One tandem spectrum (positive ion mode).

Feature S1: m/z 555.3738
strong (>30%): 59.0489 [C3H7O+] 131.0702 [C6H11O3+]
medium (5-30%): 103.0751 [C5H11O2+] 107.0492 [C7H7O+] 173.0087 [C6H5O6+] 178.1225 180.1385 206.1172 212.1102 244.0822
Call: Ion formula probably C27H55O11+. Confidence 0.76. Observed at 864 s.

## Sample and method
Source given for the study: environmental samples
Mass spectrometer: Q Exactive
Preparation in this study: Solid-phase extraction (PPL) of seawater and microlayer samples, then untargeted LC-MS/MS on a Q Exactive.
Material: total organic matter
Setting: seaspray mesocosm
Extract: solid-phase extraction (PPL)
Study: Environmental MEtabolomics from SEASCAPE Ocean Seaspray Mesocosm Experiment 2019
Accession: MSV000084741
